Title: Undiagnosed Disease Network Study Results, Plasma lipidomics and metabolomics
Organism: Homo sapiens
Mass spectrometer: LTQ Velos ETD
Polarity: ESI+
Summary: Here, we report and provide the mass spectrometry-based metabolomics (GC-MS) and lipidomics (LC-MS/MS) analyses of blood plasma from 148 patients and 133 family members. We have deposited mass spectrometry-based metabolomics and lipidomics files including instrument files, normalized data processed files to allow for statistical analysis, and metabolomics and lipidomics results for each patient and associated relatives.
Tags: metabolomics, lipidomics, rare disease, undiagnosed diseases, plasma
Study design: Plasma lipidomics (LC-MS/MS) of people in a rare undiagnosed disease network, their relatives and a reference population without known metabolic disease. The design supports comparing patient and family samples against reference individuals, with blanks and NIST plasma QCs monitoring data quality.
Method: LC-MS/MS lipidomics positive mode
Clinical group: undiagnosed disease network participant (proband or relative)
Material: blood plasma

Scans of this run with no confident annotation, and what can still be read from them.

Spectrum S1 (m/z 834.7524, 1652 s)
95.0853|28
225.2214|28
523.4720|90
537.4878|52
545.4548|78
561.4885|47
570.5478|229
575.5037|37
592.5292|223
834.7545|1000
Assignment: Composition C52H100NO6+; not identified further. Class: Glycerolipids. A better scan would help confirm this.
Peak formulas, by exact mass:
m/z 95.0853 C7H11+
m/z 225.2214 C15H29O+
m/z 523.4720 C33H63O4+
m/z 537.4878 C34H65O4+
m/z 561.4885 C36H65O4+
m/z 575.5037 C37H67O4+
m/z 592.5292 C37H70NO4+
m/z 834.7545 precursor

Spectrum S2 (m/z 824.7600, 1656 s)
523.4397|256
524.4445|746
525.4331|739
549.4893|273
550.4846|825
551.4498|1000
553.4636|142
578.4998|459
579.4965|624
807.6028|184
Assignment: Best ion formula, uncertain: C51H100NO6+. The selected precursor is its M+2 isotope peak.

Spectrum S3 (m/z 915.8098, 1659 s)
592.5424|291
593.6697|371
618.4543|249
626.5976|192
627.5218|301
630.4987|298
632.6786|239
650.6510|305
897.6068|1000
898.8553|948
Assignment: Best ion formula, uncertain: C57H107N2O6+. This ion alone may not settle the call.

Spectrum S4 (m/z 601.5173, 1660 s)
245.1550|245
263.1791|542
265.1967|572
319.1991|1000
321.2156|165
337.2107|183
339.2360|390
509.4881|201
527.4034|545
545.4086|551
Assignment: Best ion formula, uncertain: C39H69O4+. A better scan would help confirm this. Much of the strong signal is not assigned to this ion.

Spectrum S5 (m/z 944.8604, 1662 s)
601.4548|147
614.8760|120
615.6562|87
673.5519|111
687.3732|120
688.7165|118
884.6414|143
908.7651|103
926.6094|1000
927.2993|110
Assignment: Best ion formula, uncertain: C60H114NO6+. Much of the strong signal is not assigned to this ion.

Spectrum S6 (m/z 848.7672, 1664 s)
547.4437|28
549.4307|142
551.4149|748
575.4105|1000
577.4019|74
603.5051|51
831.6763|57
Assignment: Best ion formula, uncertain: C53H102NO6+. A better scan would help confirm this. Much of the strong signal is not assigned to this ion.

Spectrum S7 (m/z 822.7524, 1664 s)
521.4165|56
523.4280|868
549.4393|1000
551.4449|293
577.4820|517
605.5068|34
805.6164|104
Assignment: Best ion formula, uncertain: C51H100NO6+. Much of the strong signal is not assigned to this ion.

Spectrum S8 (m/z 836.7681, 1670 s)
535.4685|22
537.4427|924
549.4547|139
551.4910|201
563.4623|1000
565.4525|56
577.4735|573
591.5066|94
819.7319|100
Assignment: Best ion formula, uncertain: C52H102NO6+. Much of the strong signal is not assigned to this ion.

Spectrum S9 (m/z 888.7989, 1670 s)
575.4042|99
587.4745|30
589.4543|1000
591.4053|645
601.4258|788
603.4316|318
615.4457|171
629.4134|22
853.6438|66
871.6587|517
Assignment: Composition C56H106NO6+; not identified further. A better scan would help confirm this. Much of the strong signal is not assigned to this ion.

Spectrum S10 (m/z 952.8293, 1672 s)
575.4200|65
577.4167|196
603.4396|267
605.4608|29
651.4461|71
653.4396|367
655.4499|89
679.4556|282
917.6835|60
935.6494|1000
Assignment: Best ion formula, uncertain: C61H110NO6+. Much of the strong signal is not assigned to this ion.

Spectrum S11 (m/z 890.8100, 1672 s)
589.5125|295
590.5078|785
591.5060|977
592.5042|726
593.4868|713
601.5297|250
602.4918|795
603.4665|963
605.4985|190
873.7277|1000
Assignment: Best ion formula, uncertain: C56H106NO6+. The selected precursor is its M+2 isotope peak.

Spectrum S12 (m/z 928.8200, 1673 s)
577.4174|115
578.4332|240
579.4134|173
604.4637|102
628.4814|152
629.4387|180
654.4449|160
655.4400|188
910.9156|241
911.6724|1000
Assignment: Best ion formula, uncertain: C59H108NO6+. The selected precursor is its M+2 isotope peak.

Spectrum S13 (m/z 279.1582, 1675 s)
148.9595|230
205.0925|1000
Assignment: Best ion formula, uncertain: C16H23O4+. Much of the strong signal is not assigned to this ion.

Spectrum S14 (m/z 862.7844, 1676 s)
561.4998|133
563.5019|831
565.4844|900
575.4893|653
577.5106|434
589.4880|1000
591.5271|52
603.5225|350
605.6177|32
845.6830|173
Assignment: Composition C54H104NO6+; not identified further. Class: Glycerolipids.
Peak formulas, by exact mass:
m/z 563.5019 C36H67O4+
m/z 565.4844 C35H65O5+
m/z 575.4893 C36H65NO4+•
m/z 603.5225 C38H69NO4+•

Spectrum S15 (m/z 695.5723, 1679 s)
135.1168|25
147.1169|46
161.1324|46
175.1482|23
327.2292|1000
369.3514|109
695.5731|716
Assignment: Probably CE 20:4, C47H76O2, as [M+Na]+.
Peak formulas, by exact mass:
m/z 147.1169 C11H15+
m/z 161.1324 C12H17+
m/z 327.2292 C20H32NaO2+
m/z 369.3514 C27H45+
m/z 695.5731 precursor

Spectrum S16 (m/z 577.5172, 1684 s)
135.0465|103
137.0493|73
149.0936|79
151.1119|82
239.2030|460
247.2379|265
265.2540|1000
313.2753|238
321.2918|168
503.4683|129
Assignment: Best ion formula, uncertain: C37H69O4+. A better scan would help confirm this.

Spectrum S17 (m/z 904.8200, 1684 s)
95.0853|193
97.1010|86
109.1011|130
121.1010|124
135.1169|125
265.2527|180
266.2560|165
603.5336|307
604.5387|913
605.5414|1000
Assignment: Composition C57H108NO6+; not identified further. The selected precursor is its M+2 isotope peak.

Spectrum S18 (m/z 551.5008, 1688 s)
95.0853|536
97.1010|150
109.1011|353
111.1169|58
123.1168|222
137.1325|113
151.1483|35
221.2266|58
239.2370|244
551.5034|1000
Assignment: Composition C35H67O4+; not identified further. Class: Glycerolipids.
Peak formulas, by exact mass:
m/z 95.0853 C7H11+
m/z 97.1010 C7H13+
m/z 109.1011 C8H13+
m/z 111.1169 C8H15+
m/z 123.1168 C9H15+
m/z 137.1325 C10H17+
m/z 151.1483 C11H19+
m/z 221.2266 C16H29+
m/z 239.2370 C16H31O+
m/z 551.5034 precursor

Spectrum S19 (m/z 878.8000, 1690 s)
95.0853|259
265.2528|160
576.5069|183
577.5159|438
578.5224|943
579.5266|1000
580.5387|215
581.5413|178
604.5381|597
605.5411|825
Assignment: Fragments with one fitting formula: 95.0853 C7H11+.

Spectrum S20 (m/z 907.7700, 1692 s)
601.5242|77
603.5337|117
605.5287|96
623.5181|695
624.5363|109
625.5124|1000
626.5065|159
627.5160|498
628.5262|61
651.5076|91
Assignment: Best ion formula, uncertain: C57H104NaO6+. A better scan would help confirm this.

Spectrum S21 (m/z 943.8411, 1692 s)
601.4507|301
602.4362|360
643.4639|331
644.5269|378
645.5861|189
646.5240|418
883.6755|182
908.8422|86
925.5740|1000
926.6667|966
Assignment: Best ion formula, uncertain: C59H111N2O6+. This ion alone may not settle the call. Much of the strong signal is not assigned to this ion.

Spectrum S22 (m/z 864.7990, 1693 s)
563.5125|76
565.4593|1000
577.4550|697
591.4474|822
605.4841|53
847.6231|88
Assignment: Best ion formula, uncertain: C54H106NO6+. A better scan would help confirm this. Much of the strong signal is not assigned to this ion.

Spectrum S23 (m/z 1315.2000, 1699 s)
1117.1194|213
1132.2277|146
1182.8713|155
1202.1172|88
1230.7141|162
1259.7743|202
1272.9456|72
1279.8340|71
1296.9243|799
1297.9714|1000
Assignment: Composition C90H156NO4+; not identified further. This ion alone may not settle the call. Much of the strong signal is not assigned to this ion.

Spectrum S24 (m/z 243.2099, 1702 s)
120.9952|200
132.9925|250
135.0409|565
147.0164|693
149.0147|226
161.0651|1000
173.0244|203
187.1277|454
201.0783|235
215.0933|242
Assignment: Composition C18H27+; not identified further. A better scan would help confirm this. Much of the strong signal is not assigned to this ion.

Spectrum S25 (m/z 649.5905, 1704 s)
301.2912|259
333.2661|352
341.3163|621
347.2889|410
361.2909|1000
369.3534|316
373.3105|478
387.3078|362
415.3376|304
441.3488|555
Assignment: Best ion formula, uncertain: C45H77O2+. A better scan would help confirm this. Much of the strong signal is not assigned to this ion.

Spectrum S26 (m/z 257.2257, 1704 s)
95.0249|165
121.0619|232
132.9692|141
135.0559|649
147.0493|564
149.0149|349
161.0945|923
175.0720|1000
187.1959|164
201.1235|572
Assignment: Composition C19H29+; not identified further. A better scan would help confirm this. Much of the strong signal is not assigned to this ion.

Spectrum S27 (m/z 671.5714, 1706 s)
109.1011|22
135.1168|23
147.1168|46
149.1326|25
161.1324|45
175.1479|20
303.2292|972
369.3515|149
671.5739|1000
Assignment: Tentatively the lipid CE 18:2 (C45H76O2, [M+Na]+).
Peak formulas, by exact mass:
m/z 147.1168 C11H15+
m/z 161.1324 C12H17+
m/z 303.2292 C18H32NaO2+
m/z 369.3515 C27H45+
m/z 671.5739 precursor

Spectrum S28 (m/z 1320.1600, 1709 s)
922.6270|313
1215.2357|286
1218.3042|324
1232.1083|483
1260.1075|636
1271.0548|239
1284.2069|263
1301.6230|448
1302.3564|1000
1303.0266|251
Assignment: Best ion formula, uncertain: C90H152NaO4+. This ion alone may not settle the call.

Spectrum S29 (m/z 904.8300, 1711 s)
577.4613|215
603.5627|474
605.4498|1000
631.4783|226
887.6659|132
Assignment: Best ion formula, uncertain: C57H110NO6+. Much of the strong signal is not assigned to this ion.

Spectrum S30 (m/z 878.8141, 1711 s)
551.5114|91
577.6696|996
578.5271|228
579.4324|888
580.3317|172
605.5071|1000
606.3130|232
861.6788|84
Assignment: Best ion formula, uncertain: C55H108NO6+. Much of the strong signal is not assigned to this ion.

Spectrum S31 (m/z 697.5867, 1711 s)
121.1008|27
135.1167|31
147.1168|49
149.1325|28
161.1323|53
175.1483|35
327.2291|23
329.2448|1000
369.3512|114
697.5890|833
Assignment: Tentatively the lipid CE 20:3 (C47H78O2, [M+Na]+).
Peak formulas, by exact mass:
m/z 147.1168 C11H15+
m/z 161.1323 C12H17+
m/z 329.2448 C20H34NaO2+
m/z 369.3512 C27H45+
m/z 697.5890 precursor

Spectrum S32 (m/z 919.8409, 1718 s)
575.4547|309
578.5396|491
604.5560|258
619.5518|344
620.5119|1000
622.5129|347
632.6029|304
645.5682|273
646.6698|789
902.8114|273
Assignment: Best ion formula, uncertain: C57H111N2O6+. This ion alone may not settle the call.

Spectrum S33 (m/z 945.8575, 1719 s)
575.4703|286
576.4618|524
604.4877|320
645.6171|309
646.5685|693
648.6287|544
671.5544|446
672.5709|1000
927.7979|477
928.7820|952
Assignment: Composition C59H113N2O6+; not identified further. This ion alone may not settle the call.

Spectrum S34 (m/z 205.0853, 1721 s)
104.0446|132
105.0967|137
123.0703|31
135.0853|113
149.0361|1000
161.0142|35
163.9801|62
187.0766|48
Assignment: Composition C12H13O3+; not identified further. A better scan would help confirm this. Much of the strong signal is not assigned to this ion.
